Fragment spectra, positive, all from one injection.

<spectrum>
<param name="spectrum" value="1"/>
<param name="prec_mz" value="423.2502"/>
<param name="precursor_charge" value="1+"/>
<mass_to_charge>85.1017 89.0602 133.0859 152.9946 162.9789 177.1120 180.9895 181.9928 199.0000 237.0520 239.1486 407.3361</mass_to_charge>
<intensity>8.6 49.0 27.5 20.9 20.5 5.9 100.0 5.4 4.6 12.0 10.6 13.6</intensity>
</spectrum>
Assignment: Tentatively dibutyl 2-dibutoxyphosphorylbutanedioate, CCCCOC(=O)CC(C(=O)OCCCC)P(=O)(OCCCC)OCCCC (C20H39O7P, [M+H]+). Observed at 5.5 min.
Assigned peaks: 85.1017 C6H13+ | 89.0602 C4H9O2+ | 133.0859 C6H13O3+ | 152.9946 C3H6O5P+ | 162.9789 C4H4O5P+ | 177.1120 C8H17O4+ | 180.9895 C4H6O6P+ | 199.0000 C4H8O7P+ | 237.0520 C8H14O6P+
Chance of each structure for C20H39O7P [M+H]+: dibutyl 2-dibutoxyphosphorylbutanedioate, CCCCOC(=O)CC(C(=O)OCCCC)P(=O)(OCCCC)OCCCC, p=0.54 | none of these, p=0.46

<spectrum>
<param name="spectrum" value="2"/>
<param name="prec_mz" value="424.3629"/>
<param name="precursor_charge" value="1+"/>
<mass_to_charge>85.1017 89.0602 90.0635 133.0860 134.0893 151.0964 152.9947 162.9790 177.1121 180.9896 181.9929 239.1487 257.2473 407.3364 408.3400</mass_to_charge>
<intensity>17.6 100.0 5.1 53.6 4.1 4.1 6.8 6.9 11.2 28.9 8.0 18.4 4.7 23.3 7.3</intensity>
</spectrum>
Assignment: [M+NH4]+ of C22H46O6; a weak lead is Laureth-5, CCCCCCCCCCCCOCCOCCOCCOCCOCCO or something close to it. Observed at 5.5 min.
Assigned peaks: 85.1017 C6H13+ | 151.0964 C6H15O4+ | 239.1487 C10H23O6+ | 407.3364 C22H47O6+ (loss of NH3)
Chance of each structure for C22H46O6 [M+NH4]+: Laureth-5, CCCCCCCCCCCCOCCOCCOCCOCCOCCO, p=0.58 | none of these, p=0.42

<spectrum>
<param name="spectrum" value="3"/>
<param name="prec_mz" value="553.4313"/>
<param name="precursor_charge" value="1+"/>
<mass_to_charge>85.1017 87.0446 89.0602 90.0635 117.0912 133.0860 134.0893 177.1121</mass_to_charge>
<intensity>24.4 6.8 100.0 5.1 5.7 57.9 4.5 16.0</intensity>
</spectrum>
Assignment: Tentative composition C29H61O9+. Likely class: Organooxygen compounds. Observed at 5.6 min.
Assigned peaks: 85.1017 C6H13+ | 87.0446 C4H7O2+ | 89.0602 C4H9O2+ | 117.0912 C6H13O2+ | 133.0860 C6H13O3+ | 177.1121 C8H17O4+

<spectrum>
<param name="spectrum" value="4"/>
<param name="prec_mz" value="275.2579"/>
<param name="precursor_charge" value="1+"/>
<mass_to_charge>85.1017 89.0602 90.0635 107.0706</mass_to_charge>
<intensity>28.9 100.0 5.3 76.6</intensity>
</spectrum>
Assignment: Likely 2-(2-dodecoxyethoxy)ethanol, CCCCCCCCCCCCOCCOCCO or a close isomer (C16H34O3, [M+H]+). Observed at 5.6 min.
Assigned peaks: 85.1017 C6H13+ | 107.0706 C4H11O3+
Chance of each structure for C16H34O3 [M+H]+: 2-(2-dodecoxyethoxy)ethanol, CCCCCCCCCCCCOCCOCCO, p=0.76 | none of these, p=0.24

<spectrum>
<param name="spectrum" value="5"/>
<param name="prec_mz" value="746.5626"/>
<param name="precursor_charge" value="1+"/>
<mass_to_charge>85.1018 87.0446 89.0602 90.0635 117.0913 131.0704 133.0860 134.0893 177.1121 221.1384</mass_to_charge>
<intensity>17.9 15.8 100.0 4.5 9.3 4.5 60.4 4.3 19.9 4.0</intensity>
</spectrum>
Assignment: [M+NH4]+ of C37H76O13; a weak lead is CCCCCCCCCCCCCOCCOCCOCCOCCOCCOCCOCCOCCOCCOCCOCCOCCO or something close to it. Observed at 5.6 min.
Assigned peaks: 85.1018 C6H13+ | 87.0446 C4H7O2+ | 89.0602 C4H9O2+ | 117.0913 C6H13O2+ | 131.0704 C6H11O3+ | 133.0860 C6H13O3+ | 177.1121 C8H17O4+ | 221.1384 C10H21O5+
Chance of each structure for C37H76O13 [M+NH4]+: CCCCCCCCCCCCCOCCOCCOCCOCCOCCOCCOCCOCCOCCOCCOCCOCCO, p=0.37 | CC(C)CCCCCCCCCCOCCOCCOCCOCCOCCOCCOCCOCCOCCOCCOCCOCCO, p=0.04 | none of these, p=0.59

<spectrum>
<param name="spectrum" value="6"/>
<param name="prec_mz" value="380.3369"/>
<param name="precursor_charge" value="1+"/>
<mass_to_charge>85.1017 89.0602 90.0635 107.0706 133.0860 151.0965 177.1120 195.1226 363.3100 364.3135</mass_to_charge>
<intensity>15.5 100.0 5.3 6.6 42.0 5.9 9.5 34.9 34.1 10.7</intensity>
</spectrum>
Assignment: Likely 3,6,9,12-Tetraoxatetracosan-1-ol, CCCCCCCCCCCCOCCOCCOCCOCCO or a close isomer (C20H42O5, [M+NH4]+). Likely class: Organooxygen compounds. Observed at 5.5 min.
Assigned peaks: 85.1017 C6H13+ | 107.0706 C4H11O3+ | 151.0965 C6H15O4+ | 195.1226 C8H19O5+ | 363.3100 C20H43O5+ (loss of NH3)
Chance of each structure for C20H42O5 [M+NH4]+: 3,6,9,12-Tetraoxatetracosan-1-ol, CCCCCCCCCCCCOCCOCCOCCOCCO, p=0.82 | 2-[2-[2-[2-(3-methylundecoxy)ethoxy]ethoxy]ethoxy]ethanol, CCCCCCCCC(C)CCOCCOCCOCCOCCO, p=0.06 | none of these, p=0.12

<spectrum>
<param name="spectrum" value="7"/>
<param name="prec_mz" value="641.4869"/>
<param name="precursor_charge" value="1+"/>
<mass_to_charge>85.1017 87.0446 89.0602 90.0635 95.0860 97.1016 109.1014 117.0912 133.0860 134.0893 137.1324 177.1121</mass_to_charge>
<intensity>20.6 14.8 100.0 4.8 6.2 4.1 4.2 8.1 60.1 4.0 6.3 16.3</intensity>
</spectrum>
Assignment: Tentative composition C33H69O11+. This scan alone may not settle the call. Observed at 5.6 min.
Assigned peaks: 85.1017 C6H13+ | 87.0446 C4H7O2+ | 89.0602 C4H9O2+ | 95.0860 C7H11+ | 97.1016 C7H13+ | 109.1014 C8H13+ | 117.0912 C6H13O2+ | 133.0860 C6H13O3+ | 137.1324 C10H17+ | 177.1121 C8H17O4+

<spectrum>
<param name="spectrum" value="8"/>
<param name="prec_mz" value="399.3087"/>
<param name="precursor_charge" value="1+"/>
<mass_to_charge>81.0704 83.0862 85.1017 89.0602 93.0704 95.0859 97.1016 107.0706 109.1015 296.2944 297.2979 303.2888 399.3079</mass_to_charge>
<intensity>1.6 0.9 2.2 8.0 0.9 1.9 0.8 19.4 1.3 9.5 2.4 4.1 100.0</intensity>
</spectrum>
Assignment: Likely formula C21H44O5 ([M+Na]+, ion C21H44NaO5+). This ion alone may not settle the call. Observed at 5.6 min.
Assigned peaks: 81.0704 C6H9+ | 83.0862 C6H11+ | 85.1017 C6H13+ | 93.0704 C7H9+ | 95.0859 C7H11+ | 97.1016 C7H13+ | 107.0706 C4H11O3+ | 109.1015 C8H13+ | 303.2888 C18H39O3+ (loss of C3H5NaO2) | 399.3079 C21H44NaO5+ precursor

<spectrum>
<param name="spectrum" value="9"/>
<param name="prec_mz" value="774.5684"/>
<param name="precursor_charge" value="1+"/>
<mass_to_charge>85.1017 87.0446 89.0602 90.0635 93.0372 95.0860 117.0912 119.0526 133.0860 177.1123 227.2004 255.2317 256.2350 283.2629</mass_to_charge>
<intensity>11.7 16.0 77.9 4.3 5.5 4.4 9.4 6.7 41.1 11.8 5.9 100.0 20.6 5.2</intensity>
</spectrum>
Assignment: Tentative composition C39H81O14+. What was isolated is the M+1 isotope of that ion. Observed at 5.6 min.

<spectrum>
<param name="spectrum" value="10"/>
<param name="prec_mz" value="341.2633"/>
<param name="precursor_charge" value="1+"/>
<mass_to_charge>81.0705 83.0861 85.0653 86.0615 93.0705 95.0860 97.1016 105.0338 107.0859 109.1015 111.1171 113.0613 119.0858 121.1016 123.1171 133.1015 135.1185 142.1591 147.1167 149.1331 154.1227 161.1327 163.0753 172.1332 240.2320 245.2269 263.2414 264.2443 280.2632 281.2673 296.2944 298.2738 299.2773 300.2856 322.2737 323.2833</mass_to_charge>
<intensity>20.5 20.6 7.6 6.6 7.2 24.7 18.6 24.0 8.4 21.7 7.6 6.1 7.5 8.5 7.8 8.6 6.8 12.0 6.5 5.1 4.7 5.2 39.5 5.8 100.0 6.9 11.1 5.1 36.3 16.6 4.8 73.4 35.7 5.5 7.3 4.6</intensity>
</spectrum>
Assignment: Low-mass fragments fit 149.1331 C11H17+, 142.1591 C9H20N+, 133.1015 C10H13+, 123.1171 C9H15+, 121.1016 C9H13+, 119.0858 C9H11+, 111.1171 C8H15+, 109.1015 C8H13+, 107.0859 C8H11+, 97.1016 C7H13+, 95.0860 C7H11+, 93.0705 C7H9+, 85.0653 C5H9O+, 83.0861 C6H11+, 81.0705 C6H9+. Observed at 5.6 min.

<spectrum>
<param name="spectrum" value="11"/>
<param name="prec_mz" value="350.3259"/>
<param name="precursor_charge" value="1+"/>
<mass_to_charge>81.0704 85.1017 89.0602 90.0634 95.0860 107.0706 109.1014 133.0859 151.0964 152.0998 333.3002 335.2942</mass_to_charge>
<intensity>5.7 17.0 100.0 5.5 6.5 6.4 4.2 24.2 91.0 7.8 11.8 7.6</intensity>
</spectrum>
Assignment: [M+NH4]+ of C19H40O4; a weak lead is 2-[2-(2-tridecoxyethoxy)ethoxy]ethanol, CCCCCCCCCCCCCOCCOCCOCCO or something close to it. Likely class: Organooxygen compounds. Observed at 5.7 min.
Assigned peaks: 81.0704 C6H9+ | 85.1017 C6H13+ | 95.0860 C7H11+ | 107.0706 C4H11O3+ | 109.1014 C8H13+ | 151.0964 C6H15O4+ | 333.3002 C19H41O4+ (loss of NH3)
Chance of each structure for C19H40O4 [M+NH4]+: 2-[2-(2-tridecoxyethoxy)ethoxy]ethanol, CCCCCCCCCCCCCOCCOCCOCCO, p=0.55 | 2-[2-[2-(11-methyldodecoxy)ethoxy]ethoxy]ethanol, CC(C)CCCCCCCCCCOCCOCCOCCO, p=0.07 | none of these, p=0.38

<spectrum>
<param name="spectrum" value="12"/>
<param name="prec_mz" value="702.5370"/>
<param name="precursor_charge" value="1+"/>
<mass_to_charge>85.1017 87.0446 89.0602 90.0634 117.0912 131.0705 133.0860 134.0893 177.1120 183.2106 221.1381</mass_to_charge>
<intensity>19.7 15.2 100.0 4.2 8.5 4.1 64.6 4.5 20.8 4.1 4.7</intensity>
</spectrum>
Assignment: Likely formula C35H72O12 ([M+NH4]+, ion C35H76NO12+). Observed at 5.6 min.
Assigned peaks: 85.1017 C6H13+ | 87.0446 C4H7O2+ | 89.0602 C4H9O2+ | 117.0912 C6H13O2+ | 131.0705 C6H11O3+ | 133.0860 C6H13O3+ | 177.1120 C8H17O4+ | 183.2106 C13H27+ | 221.1381 C10H21O5+
Chance of each structure for C35H72O12 [M+NH4]+: CCCCCCCCCCCCCOCCOCCOCCOCCOCCOCCOCCOCCOCCOCCOCCO, p=0.47 | CC(C)CCCCCCCCCCOCCOCCOCCOCCOCCOCCOCCOCCOCCOCCOCCO, p=0.04 | none of these, p=0.49

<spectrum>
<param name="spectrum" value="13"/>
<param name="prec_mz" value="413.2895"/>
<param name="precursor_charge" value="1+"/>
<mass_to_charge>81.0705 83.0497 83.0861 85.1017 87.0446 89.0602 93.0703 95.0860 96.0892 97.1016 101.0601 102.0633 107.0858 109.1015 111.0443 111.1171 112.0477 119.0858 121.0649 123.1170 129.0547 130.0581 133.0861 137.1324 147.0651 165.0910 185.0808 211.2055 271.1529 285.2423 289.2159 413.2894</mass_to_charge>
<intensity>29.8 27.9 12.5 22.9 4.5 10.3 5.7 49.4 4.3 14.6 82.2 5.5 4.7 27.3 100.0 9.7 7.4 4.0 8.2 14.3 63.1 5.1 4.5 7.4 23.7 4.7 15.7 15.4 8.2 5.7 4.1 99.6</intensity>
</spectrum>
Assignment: Tentative composition C23H41O6+. Observed at 5.6 min.
Assigned peaks: 81.0705 C6H9+ | 83.0497 C5H7O+ | 83.0861 C6H11+ | 85.1017 C6H13+ | 87.0446 C4H7O2+ | 93.0703 C7H9+ | 95.0860 C7H11+ | 97.1016 C7H13+ | 101.0601 C5H9O2+ | 107.0858 C8H11+ | 109.1015 C8H13+ | 111.0443 C6H7O2+ | 111.1171 C8H15+ | 119.0858 C9H11+ | 121.0649 C8H9O+ | 123.1170 C9H15+ | 129.0547 C6H9O3+ | 137.1324 C10H17+ | 147.0651 C6H11O4+ | 165.0910 C10H13O2+ | 185.0808 C9H13O4+ | 211.2055 C14H27O+ | 285.2423 C17H33O3+ | 413.2894 C23H41O6+ precursor

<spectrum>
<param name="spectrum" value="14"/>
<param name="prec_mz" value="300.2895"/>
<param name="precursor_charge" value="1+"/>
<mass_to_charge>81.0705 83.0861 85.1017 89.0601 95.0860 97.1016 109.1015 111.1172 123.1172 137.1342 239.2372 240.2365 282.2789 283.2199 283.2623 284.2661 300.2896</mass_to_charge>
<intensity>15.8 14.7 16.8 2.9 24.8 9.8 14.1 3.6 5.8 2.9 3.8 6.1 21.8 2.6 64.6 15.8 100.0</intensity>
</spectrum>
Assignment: Likely Palmitoylethanolamide, CCCCCCCCCCCCCCCC(=O)NCCO or a close isomer (C18H37NO2, [M+H]+). Likely class: Organonitrogen compounds. Observed at 5.6 min.
Assigned peaks: 81.0705 C6H9+ | 83.0861 C6H11+ | 85.1017 C6H13+ | 95.0860 C7H11+ | 97.1016 C7H13+ | 109.1015 C8H13+ | 111.1172 C8H15+ | 123.1172 C9H15+ | 239.2372 C16H31O+ (loss of C2H7NO) | 282.2789 C18H36NO+ (loss of H2O) | 283.2623 C18H35O2+ (loss of NH3) | 300.2896 C18H38NO2+ precursor
Chance of each structure for C18H37NO2 [M+H]+: Palmitoylethanolamide, CCCCCCCCCCCCCCCC(=O)NCCO, p=0.74 | 2-aminoethyl hexadecanoate, CCCCCCCCCCCCCCCC(=O)OCCN, p=0.04 | none of these, p=0.22

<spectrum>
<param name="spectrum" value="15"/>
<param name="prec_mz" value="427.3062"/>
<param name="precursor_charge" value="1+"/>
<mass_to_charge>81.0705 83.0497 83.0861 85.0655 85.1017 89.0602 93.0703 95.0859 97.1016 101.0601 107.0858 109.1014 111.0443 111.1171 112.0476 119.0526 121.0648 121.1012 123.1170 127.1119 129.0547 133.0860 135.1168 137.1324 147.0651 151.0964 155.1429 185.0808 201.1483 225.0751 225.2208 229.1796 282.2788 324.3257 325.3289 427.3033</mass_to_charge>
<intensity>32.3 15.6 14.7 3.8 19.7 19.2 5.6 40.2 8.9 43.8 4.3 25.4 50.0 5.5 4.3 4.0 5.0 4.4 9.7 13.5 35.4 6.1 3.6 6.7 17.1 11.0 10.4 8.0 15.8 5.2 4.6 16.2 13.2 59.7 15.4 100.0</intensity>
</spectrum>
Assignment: Tentative composition C24H43O6+. This scan alone may not settle the call. Observed at 5.6 min.
Assigned peaks: 81.0705 C6H9+ | 83.0497 C5H7O+ | 83.0861 C6H11+ | 85.0655 C5H9O+ | 85.1017 C6H13+ | 93.0703 C7H9+ | 95.0859 C7H11+ | 97.1016 C7H13+ | 101.0601 C5H9O2+ | 107.0858 C8H11+ | 109.1014 C8H13+ | 111.0443 C6H7O2+ | 111.1171 C8H15+ | 121.0648 C8H9O+ | 121.1012 C9H13+ | 123.1170 C9H15+ | 127.1119 C8H15O+ | 129.0547 C6H9O3+ | 135.1168 C10H15+ | 137.1324 C10H17+ | 147.0651 C6H11O4+ | 151.0964 C6H15O4+ | 155.1429 C10H19O+ | 185.0808 C9H13O4+ | 201.1483 C11H21O3+ | 225.0751 C11H13O5+ | 225.2208 C15H29O+ | 229.1796 C13H25O3+ | 427.3033 C24H43O6+ precursor

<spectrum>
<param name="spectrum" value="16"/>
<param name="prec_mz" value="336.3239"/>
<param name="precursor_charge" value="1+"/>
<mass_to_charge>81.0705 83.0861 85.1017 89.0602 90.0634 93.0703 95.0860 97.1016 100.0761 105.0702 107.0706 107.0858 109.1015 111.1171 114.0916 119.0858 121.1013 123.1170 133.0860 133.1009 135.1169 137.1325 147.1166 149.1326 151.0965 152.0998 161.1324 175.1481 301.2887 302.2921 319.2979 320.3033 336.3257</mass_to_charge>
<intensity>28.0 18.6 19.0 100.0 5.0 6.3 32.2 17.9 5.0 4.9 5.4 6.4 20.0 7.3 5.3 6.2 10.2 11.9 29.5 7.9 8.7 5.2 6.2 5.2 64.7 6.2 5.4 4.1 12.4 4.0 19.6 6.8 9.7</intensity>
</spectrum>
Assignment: Losses from the precursor: NH3 to 319.2979. Low-mass fragments fit 135.1169 C10H15+, 133.1009 C10H13+, 133.0860 C6H13O3+, 123.1170 C9H15+, 121.1013 C9H13+, 119.0858 C9H11+, 114.0916 C6H12NO+, 111.1171 C8H15+, 109.1015 C8H13+, 107.0858 C8H11+, 107.0706 C4H11O3+, 97.1016 C7H13+, 95.0860 C7H11+, 93.0703 C7H9+, 89.0602 C4H9O2+, 85.1017 C6H13+, 83.0861 C6H11+, 81.0705 C6H9+. Possible markers: 133.0860 (polyethylene glycol unit), 89.0602 (polyethylene glycol unit). Observed at 5.6 min.

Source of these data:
Listed for the study as a whole: Homo sapiens, environmental samples
Instrument: Orbitrap (Q-Exactive)
Preparation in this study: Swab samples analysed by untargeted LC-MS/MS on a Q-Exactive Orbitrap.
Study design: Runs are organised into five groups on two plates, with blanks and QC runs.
Material: swab
Repository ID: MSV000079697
